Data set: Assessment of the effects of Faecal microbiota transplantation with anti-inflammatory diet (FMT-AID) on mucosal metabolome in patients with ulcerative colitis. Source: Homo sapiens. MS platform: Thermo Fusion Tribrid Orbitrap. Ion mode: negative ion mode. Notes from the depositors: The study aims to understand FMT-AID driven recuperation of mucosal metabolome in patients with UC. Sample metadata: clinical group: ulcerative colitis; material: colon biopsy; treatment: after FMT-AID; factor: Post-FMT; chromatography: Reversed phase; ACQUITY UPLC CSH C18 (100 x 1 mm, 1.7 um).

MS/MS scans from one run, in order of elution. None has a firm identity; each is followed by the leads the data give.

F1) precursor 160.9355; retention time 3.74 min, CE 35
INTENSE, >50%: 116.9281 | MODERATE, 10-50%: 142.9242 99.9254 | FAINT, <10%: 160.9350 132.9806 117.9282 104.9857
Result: Likely inorganic or metal-containing ion. Estimated probability 0.80.

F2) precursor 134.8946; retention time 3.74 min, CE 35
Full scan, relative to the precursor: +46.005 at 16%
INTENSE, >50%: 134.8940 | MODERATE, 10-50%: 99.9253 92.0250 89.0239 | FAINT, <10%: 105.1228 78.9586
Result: Formula: undetermined. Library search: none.

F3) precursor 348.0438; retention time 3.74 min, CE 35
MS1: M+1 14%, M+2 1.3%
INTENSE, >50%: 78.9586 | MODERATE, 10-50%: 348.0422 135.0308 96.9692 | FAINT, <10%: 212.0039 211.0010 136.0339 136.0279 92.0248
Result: [M-H]- of C10H13N4O8P, probably Inosine-5'-monophosphate, O=c1nc[nH]c2c1ncn2C1OC(COP(=O)(O)O)C(O)C1O. The selected precursor is its M+1 isotope peak. Estimated probability 0.85.

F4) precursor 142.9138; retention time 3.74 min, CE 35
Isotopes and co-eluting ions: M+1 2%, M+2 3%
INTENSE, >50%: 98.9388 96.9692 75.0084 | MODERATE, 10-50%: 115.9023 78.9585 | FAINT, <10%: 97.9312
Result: Likely inorganic or metal-containing ion. Estimated probability 0.80.

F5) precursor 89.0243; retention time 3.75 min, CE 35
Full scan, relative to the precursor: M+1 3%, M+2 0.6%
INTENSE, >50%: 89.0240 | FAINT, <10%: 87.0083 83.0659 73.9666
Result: Likely formula C3H6O3 ([M-H]-, ion C3H5O3-).

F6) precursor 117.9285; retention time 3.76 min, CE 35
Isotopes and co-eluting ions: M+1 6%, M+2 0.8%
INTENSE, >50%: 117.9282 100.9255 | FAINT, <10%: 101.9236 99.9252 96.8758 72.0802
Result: Likely inorganic or metal-containing ion. A better scan would help confirm this. Estimated probability 0.78.

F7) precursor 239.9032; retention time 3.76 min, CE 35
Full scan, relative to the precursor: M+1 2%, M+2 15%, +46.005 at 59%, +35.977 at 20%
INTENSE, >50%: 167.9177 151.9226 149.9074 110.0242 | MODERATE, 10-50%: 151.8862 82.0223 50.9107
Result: Likely inorganic or metal-containing ion. Estimated probability 0.80.

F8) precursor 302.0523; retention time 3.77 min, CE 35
INTENSE, >50%: 110.0244 [C5H4NO2-] | MODERATE, 10-50%: 243.8584 242.8509 240.0504 [C10H10NO6- (loss of CH2O3)] 145.9298 128.0350 [C5H6NO3-] 101.9403 | FAINT, <10%: 265.8481 185.0921 184.8757 143.9349 134.0463 [C4H8NO4-] 99.9450 77.9136
Result: Tentative composition C11H12NO9-. A better scan would help confirm this. Estimated probability 0.69. The spectrum may be mixed.

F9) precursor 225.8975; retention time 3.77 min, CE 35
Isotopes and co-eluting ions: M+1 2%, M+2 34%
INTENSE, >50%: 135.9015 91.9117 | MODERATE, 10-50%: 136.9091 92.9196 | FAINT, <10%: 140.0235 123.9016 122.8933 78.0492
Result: Likely inorganic or metal-containing ion. Estimated probability 0.80.

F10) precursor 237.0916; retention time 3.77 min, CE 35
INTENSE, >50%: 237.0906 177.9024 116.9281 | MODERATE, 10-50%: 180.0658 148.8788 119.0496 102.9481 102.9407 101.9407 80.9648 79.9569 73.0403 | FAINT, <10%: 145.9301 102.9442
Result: Likely formula C8H18N2O4S ([M-H]-, ion C8H17N2O4S-). Much of the strong signal is not assigned to this ion. The spectrum may be mixed.

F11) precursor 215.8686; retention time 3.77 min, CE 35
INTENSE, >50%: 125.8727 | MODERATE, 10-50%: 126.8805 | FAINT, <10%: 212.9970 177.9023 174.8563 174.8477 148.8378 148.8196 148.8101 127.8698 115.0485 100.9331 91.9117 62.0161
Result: Likely inorganic or metal-containing ion. Estimated probability 0.80.

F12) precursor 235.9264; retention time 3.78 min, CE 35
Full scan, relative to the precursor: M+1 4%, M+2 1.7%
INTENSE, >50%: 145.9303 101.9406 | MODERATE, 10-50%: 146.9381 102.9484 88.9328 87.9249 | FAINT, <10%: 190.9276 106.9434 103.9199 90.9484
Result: Likely inorganic or metal-containing ion. Estimated probability 0.80.

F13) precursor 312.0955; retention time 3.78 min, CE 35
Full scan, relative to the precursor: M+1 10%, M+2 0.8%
INTENSE, >50%: 134.0467 [C5H4N5-] | FAINT, <10%: 266.0887
Result: [M+HCOO]- of C10H13N5O4; best candidate, uncertain: Adenosine, Nc1ncnc2c1ncn2C1OC(CO)C(O)C1O. Estimated probability 0.51.
Possible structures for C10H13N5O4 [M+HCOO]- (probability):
Adenosine, Nc1ncnc2c1ncn2C1OC(CO)C(O)C1O: 51%
Nc1nncc2c1ncn2C1OC(CO)C(O)C1O: 6%
5-[(6-aminopurin-9-yl)methyl]oxolane-2,3,4-triol, Nc1ncnc2c1ncn2CC1OC(O)C(O)C1O: 4%
4-(6-aminopurin-9-yl)-2-(hydroxymethyl)oxolane-3,4-diol, Nc1ncnc2c1ncn2C1(O)COC(CO)C1O: 3%
2-(hydroxymethyl)-5-(2-imino-1H-purin-9-yl)oxolane-3,4-diol, N=c1nc2c(c[nH]1)ncn2C1OC(CO)C(O)C1O: 3%
other: 33%

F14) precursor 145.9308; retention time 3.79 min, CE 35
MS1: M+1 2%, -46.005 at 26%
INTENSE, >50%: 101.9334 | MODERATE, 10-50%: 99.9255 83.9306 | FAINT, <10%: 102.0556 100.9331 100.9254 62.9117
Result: Likely inorganic or metal-containing ion. Estimated probability 0.80.

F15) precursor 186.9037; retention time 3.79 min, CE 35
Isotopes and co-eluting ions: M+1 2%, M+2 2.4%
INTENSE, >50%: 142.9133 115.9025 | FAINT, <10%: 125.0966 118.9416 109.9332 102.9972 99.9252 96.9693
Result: Likely inorganic or metal-containing ion. Estimated probability 0.80.

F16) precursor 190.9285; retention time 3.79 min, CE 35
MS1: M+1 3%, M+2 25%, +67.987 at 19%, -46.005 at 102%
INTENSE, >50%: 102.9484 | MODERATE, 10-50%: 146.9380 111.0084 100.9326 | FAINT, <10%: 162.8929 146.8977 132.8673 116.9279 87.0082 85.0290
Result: Likely inorganic or metal-containing ion. Estimated probability 0.80.

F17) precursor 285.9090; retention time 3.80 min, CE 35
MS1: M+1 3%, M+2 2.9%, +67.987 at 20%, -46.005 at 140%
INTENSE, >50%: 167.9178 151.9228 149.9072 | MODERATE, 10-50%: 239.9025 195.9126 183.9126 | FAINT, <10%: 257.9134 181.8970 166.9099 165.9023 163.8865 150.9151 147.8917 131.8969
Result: Likely inorganic or metal-containing ion. Estimated probability 0.80.

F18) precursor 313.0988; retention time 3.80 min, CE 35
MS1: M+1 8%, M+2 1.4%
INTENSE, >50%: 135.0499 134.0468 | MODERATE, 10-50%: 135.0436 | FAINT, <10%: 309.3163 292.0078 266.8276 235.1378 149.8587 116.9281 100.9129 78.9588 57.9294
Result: Composition C11H14N5O6-; not identified further. The selected precursor is its M+1 isotope peak. Estimated probability 0.98.

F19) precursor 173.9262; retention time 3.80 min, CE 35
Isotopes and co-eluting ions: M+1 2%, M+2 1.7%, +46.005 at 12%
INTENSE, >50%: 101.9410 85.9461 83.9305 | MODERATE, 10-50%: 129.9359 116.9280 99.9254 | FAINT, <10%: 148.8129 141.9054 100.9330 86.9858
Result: Likely inorganic or metal-containing ion. Estimated probability 0.80.

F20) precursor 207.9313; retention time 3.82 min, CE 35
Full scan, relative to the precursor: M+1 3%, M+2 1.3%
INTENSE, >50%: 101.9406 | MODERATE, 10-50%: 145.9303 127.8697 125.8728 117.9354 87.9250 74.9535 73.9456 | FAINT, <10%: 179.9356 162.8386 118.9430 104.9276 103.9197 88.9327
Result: Likely inorganic or metal-containing ion. Estimated probability 0.80.

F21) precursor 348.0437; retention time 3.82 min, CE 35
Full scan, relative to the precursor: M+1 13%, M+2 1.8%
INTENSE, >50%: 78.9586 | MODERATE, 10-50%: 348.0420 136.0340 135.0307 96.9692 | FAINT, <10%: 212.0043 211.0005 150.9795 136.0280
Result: [M-H]- of C10H13N4O8P, probably Inosine-5'-monophosphate, O=c1nc[nH]c2c1ncn2C1OC(COP(=O)(O)O)C(O)C1O. Class: Purine nucleotides. The selected precursor is its M+1 isotope peak. Estimated probability 0.85.

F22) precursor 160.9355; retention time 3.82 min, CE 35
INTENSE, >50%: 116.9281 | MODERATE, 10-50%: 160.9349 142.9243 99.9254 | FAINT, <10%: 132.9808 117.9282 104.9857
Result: Likely inorganic or metal-containing ion. Estimated probability 0.80.

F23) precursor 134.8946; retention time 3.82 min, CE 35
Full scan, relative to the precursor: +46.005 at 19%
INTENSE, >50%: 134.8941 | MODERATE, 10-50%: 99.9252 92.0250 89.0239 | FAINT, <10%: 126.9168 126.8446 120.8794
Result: Formula: undetermined. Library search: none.

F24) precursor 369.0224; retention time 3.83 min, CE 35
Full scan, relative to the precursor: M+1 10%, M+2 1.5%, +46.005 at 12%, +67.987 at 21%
INTENSE, >50%: 369.0208 [precursor] 96.9692 [H2O4P- dihydrogen phosphate] 78.9587 [O3P- metaphosphate] | MODERATE, 10-50%: 135.0307 | FAINT, <10%: 271.0218 267.0724 [C10H11N4O5- (*OCC1OC(n2cnc3c(=O)nc[nH]c32)C(O)C1O)] 234.7343 211.0006 [C5H8O7P- (*C1OC(COP(=O)(O)O)C(O)C1O)] 192.9901 138.9795 98.0034 60.9222
Result: [M+Na-2H]- of C10H13N4O8P, probably Inosine-5'-monophosphate, O=c1nc[nH]c2c1ncn2C1OC(COP(=O)(O)O)C(O)C1O. Another ion of the same compound would help confirm this. Estimated probability 0.85.

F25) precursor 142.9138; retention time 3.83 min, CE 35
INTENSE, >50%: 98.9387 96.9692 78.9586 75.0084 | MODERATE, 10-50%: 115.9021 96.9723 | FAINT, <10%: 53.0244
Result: Likely inorganic or metal-containing ion. Estimated probability 0.80.

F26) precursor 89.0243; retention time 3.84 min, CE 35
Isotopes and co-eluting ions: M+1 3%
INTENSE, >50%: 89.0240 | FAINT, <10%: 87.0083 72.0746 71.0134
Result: Likely formula C3H6O3 ([M-H]-, ion C3H5O3-).

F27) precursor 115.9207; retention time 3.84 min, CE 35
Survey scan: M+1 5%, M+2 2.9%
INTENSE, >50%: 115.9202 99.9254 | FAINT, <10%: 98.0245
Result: Likely inorganic or metal-containing ion. Estimated probability 0.65.

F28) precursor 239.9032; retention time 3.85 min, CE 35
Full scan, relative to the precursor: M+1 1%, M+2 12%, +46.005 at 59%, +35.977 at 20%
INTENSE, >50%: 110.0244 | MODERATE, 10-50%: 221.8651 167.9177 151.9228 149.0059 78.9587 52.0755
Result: Likely inorganic or metal-containing ion. A better scan would help confirm this. Estimated probability 0.78.

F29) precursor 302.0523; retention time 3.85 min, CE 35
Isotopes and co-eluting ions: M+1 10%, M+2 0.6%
INTENSE, >50%: 110.0243 [C5H4NO2-] | MODERATE, 10-50%: 240.0504 [C10H10NO6- (loss of CH2O3)] 128.0349 [C5H6NO3-] | FAINT, <10%: 265.8487 243.8589 242.8512 196.0613 184.8757 145.9302 143.9349 109.8874 101.9404 99.9450 96.9596
Result: Tentative composition C11H12NO9-. A better scan would help confirm this. Estimated probability 0.69.
